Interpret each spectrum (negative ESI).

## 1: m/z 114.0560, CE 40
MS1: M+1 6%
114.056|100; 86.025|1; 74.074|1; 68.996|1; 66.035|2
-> Ion C5H8NO2-, likely [M-H]- of C5H9NO2; structure open. tR 219 s.
Possible structures for C5H9NO2 [M-H]- (probability): Pleurocybellaziridin, CC1(C)NC1C(=O)O, p=12%; N-Allylglycine, C=CCNCC(=O)O, p=3%; other, p=85%
Fragment ions: 66.035 C4H4N-; 86.025 C3H4NO2-; 114.056 precursor

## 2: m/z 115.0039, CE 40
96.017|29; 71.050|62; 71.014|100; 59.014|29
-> Tentatively Fumaric acid, O=C(O)C=CC(=O)O or a related isomer (C4H4O4, [M-H]-). The spectrum may be mixed. tR 226 s.
Possible structures for C4H4O4 [M-H]- (probability): Fumaric acid, O=C(O)C=CC(=O)O, p=33%; other, p=67%
Fragment ions: 59.014 C2H3O2-; 71.014 C3H3O2-

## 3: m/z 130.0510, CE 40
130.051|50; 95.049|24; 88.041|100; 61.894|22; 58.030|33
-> Tentatively N-acetylalanine, CC(=O)NC(C)C(=O)O or a related isomer (C5H9NO3, [M-H]-). Likely class: Carboxylic acids and derivatives. The spectrum may be mixed. tR 179 s.
Possible structures for C5H9NO3 [M-H]- (probability): N-acetylalanine, CC(=O)NC(C)C(=O)O, p=47%; 2-(1-hydroxyethenylamino)propanoic acid, C=C(O)NC(C)C(=O)O, p=19%; N-Acetyl-beta-alanine, CC(=O)NCCC(=O)O, p=16%; other, p=18%
Fragment ions: 58.030 C2H4NO-; 88.041 C3H6NO2-; 130.051 precursor

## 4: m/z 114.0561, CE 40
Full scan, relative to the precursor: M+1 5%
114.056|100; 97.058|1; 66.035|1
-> Ion C5H8NO2-, likely [M-H]- of C5H9NO2; structure open. This scan alone may not settle the call. tR 162 s.
Possible structures for C5H9NO2 [M-H]- (probability): 2-(2-methyloxiran-2-yl)acetamide, CC1(CC(N)=O)CO1, p=8%; 3-ethyl-1-hydroxyazetidin-2-one, CCC1CN(O)C1=O, p=3%; other, p=89%
Fragment ions: 66.035 C4H4N-; 114.056 precursor

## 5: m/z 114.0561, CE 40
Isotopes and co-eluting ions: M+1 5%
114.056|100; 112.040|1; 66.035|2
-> Ion C5H8NO2-, likely [M-H]- of C5H9NO2; structure open. This scan alone may not settle the call. tR 241 s.
Possible structures for C5H9NO2 [M-H]- (probability): N-Methyldiacetamide, CC(=O)N(C)C(C)=O, p=12%; 2-(prop-1-en-2-ylamino)acetic acid, C=C(C)NCC(=O)O, p=8%; N-hydroxy-N-prop-1-en-2-ylacetamide, C=C(C)N(O)C(C)=O, p=3%; N-(2-oxopropyl)acetamide, CC(=O)CNC(C)=O, p=3%; other, p=74%
Fragment ions: 66.035 C4H4N-; 114.056 precursor

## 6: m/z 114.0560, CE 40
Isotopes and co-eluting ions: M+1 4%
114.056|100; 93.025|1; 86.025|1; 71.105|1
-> Ion C5H8NO2-, likely [M-H]- of C5H9NO2; structure open. tR 139 s.

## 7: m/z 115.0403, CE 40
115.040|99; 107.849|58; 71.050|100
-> Ion C5H7O3-, likely [M-H]- of C5H8O3; structure open. This scan alone may not settle the call. The spectrum may be mixed. tR 179 s.
Possible structures for C5H8O3 [M-H]- (probability): 3-hydroxypent-2-enoic acid, CCC(O)=CC(=O)O, p=13%; 5-oxopentanoate, O=CCCCC(=O)O, p=7%; other, p=80%
Fragment ions: 71.050 C4H7O-; 115.040 precursor

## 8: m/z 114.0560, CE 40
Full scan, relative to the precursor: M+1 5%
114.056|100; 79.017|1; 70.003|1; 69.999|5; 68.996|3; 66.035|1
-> Composition C5H8NO2-; not identified further. tR 207 s.

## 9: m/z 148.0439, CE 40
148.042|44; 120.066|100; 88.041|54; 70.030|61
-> Composition C5H10NO2S-; not identified further. tR 204 s.
Fragment ions: 70.030 C3H4NO-; 88.041 C3H6NO2-

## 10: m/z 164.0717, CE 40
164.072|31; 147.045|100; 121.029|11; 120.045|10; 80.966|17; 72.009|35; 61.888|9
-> [M-H]- of C9H11NO2; probably Phenylalanine, NC(Cc1ccccc1)C(=O)O or a near isomer. tR 203 s.
Possible structures for C9H11NO2 [M-H]- (probability): Phenylalanine, NC(Cc1ccccc1)C(=O)O, p=45%; other, p=55%
Fragment ions: 72.009 C2H2NO2-; 120.045 C7H6NO-; 121.029 C7H5O2-; 147.045 C9H7O2-; 164.072 precursor

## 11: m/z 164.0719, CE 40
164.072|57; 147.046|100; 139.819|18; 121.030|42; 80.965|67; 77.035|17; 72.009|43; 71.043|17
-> [M-H]- of C9H11NO2; probably Phenylalanine, NC(Cc1ccccc1)C(=O)O or a near isomer. tR 121 s.
Possible structures for C9H11NO2 [M-H]- (probability): Phenylalanine, NC(Cc1ccccc1)C(=O)O, p=45%; other, p=55%
Fragment ions: 72.009 C2H2NO2-; 121.030 C7H5O2-; 147.046 C9H7O2-; 164.072 precursor

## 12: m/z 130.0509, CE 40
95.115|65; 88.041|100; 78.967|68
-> Ion C5H8NO3-, likely [M-H]- of C5H9NO3; structure open. The spectrum may be mixed. tR 122 s.

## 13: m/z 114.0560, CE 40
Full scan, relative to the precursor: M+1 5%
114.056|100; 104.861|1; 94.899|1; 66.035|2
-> Ion C5H8NO2-, likely [M-H]- of C5H9NO2; structure open. tR 184 s.
Possible structures for C5H9NO2 [M-H]- (probability): O=C1NC1CCCO (in silico), p=9%; N-Allylglycine, C=CCNCC(=O)O, p=5%; other, p=86%
Fragment ions: 66.035 C4H4N-; 114.056 precursor

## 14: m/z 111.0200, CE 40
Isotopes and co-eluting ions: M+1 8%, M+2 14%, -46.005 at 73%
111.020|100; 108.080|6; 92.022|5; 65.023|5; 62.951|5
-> Best ion formula, uncertain: C4H3N2O2-. tR 232 s.

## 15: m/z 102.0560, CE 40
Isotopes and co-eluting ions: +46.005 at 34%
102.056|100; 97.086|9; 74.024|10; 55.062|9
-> Ion C4H8NO2-, likely [M-H]- of C4H9NO2; structure open. tR 190 s.

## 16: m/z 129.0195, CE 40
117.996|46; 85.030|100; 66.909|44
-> Ion C5H5O4-, likely [M-H]- of C5H6O4; structure open. The spectrum may be mixed. tR 123 s.
Possible structures for C5H6O4 [M-H]- (probability): Citraconic acid, CC(=CC(=O)O)C(=O)O, p=6%; 3-(oxiran-2-yl)-3-oxopropanoic acid, O=C(O)CC(=O)C1CO1, p=4%; other, p=90%
Fragment ions: 85.030 C4H5O2-

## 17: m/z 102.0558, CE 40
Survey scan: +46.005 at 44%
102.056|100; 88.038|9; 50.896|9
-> Best ion formula, uncertain: C4H8NO2-. This scan alone may not settle the call. tR 167 s.

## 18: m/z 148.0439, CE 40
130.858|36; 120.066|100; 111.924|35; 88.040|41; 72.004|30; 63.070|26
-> Composition C5H10NO2S-; not identified further. This scan alone may not settle the call. Some main peaks are unassigned, so the spectrum may be mixed. The spectrum may be mixed. tR 158 s.

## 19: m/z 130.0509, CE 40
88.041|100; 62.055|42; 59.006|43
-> Ion C5H8NO3-, likely [M-H]- of C5H9NO3; structure open. The spectrum may be mixed. tR 133 s.
Possible structures for C5H9NO3 [M-H]- (probability): N-acetylalanine, CC(=O)NC(C)C(=O)O, p=39%; N-Acetyl-beta-alanine, CC(=O)NCCC(=O)O, p=17%; 2-(1-hydroxyethenylamino)propanoic acid, C=C(O)NC(C)C(=O)O, p=10%; other, p=34%
Fragment ions: 88.041 C3H6NO2-

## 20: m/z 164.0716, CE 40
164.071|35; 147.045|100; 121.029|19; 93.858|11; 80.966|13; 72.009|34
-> Tentatively Phenylalanine, NC(Cc1ccccc1)C(=O)O or a related isomer (C9H11NO2, [M-H]-). tR 181 s.
Possible structures for C9H11NO2 [M-H]- (probability): Phenylalanine, NC(Cc1ccccc1)C(=O)O, p=34%; other, p=66%
Fragment ions: 72.009 C2H2NO2-; 121.029 C7H5O2-; 147.045 C9H7O2-; 164.071 precursor

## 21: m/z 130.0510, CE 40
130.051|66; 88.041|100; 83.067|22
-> Ion C5H8NO3-, likely [M-H]- of C5H9NO3; structure open. This scan alone may not settle the call. The spectrum may be mixed. tR 226 s.
Possible structures for C5H9NO3 [M-H]- (probability): N-acetylalanine, CC(=O)NC(C)C(=O)O, p=35%; 2-(1-hydroxyethenylamino)propanoic acid, C=C(O)NC(C)C(=O)O, p=14%; N-Acetyl-beta-alanine, CC(=O)NCCC(=O)O, p=13%; other, p=38%
Fragment ions: 88.041 C3H6NO2-; 130.051 precursor

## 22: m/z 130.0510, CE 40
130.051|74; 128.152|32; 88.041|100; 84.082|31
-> Ion C5H8NO3-, likely [M-H]- of C5H9NO3; structure open. The spectrum may be mixed. tR 202 s.
Possible structures for C5H9NO3 [M-H]- (probability): N-acetylalanine, CC(=O)NC(C)C(=O)O, p=41%; 2-(1-hydroxyethenylamino)propanoic acid, C=C(O)NC(C)C(=O)O, p=17%; N-Acetyl-beta-alanine, CC(=O)NCCC(=O)O, p=12%; other, p=30%
Fragment ions: 88.041 C3H6NO2-; 130.051 precursor

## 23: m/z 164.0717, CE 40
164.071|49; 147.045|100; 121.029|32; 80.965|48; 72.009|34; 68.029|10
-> [M-H]- of C9H11NO2; probably Phenylalanine, NC(Cc1ccccc1)C(=O)O or a near isomer. tR 226 s.
Possible structures for C9H11NO2 [M-H]- (probability): Phenylalanine, NC(Cc1ccccc1)C(=O)O, p=46%; other, p=54%
Fragment ions: 72.009 C2H2NO2-; 121.029 C7H5O2-; 147.045 C9H7O2-; 164.071 precursor

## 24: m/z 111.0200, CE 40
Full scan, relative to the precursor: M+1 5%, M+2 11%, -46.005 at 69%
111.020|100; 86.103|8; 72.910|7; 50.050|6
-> Best ion formula, uncertain: C4H3N2O2-. tR 129 s.

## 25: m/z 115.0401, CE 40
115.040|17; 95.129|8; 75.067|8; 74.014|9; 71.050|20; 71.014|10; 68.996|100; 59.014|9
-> Ion C5H7O3-, likely [M-H]- of C5H8O3; structure open. The spectrum may be mixed. tR 201 s.

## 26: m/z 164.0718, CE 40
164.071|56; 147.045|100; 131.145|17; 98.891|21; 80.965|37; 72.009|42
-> Tentatively Phenylalanine, NC(Cc1ccccc1)C(=O)O or a related isomer (C9H11NO2, [M-H]-). tR 145 s.
Possible structures for C9H11NO2 [M-H]- (probability): Phenylalanine, NC(Cc1ccccc1)C(=O)O, p=43%; other, p=57%
Fragment ions: 72.009 C2H2NO2-; 147.045 C9H7O2-; 164.071 precursor

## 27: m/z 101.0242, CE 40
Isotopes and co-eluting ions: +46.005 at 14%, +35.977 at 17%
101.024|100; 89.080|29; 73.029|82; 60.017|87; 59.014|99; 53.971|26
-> Best ion formula, uncertain: C4H5O3-. tR 120 s.
Fragment ions: 59.014 C2H3O2-; 73.029 C3H5O2-; 101.024 precursor

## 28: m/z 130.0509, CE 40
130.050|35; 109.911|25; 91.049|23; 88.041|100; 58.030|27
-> Tentatively N-acetylalanine, CC(=O)NC(C)C(=O)O or a related isomer (C5H9NO3, [M-H]-). The spectrum may be mixed. tR 168 s.
Possible structures for C5H9NO3 [M-H]- (probability): N-acetylalanine, CC(=O)NC(C)C(=O)O, p=48%; 2-(1-hydroxyethenylamino)propanoic acid, C=C(O)NC(C)C(=O)O, p=18%; N-Acetyl-beta-alanine, CC(=O)NCCC(=O)O, p=12%; other, p=22%
Fragment ions: 58.030 C2H4NO-; 88.041 C3H6NO2-; 130.050 precursor

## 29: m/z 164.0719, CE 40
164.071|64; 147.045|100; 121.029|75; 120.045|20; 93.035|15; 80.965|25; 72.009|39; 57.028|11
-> [M-H]- of C9H11NO2; probably Phenylalanine, NC(Cc1ccccc1)C(=O)O or a near isomer. tR 215 s.
Possible structures for C9H11NO2 [M-H]- (probability): Phenylalanine, NC(Cc1ccccc1)C(=O)O, p=46%; other, p=54%
Fragment ions: 72.009 C2H2NO2-; 93.035 C6H5O-; 120.045 C7H6NO-; 121.029 C7H5O2-; 147.045 C9H7O2-; 164.071 precursor

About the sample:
Species: Homo sapiens
MS platform: Thermo Q Exactive Plus Orbitrap
Preparation in this study: CD163 magnetic bead isolation of myeloid cells, dried, reconstituted in 50% acetonitrile; HILIC XBridge Amide column, Q Exactive Plus, positive/negative polarity switching, m/z 70-850.
Material: tumor-infiltrating myeloid cells
Clinical group: glioblastoma
This injection: chromatography: HILIC; Water''s Xbridge amide (100 x 3mm, 3.5 um); treatment: Tumor
Data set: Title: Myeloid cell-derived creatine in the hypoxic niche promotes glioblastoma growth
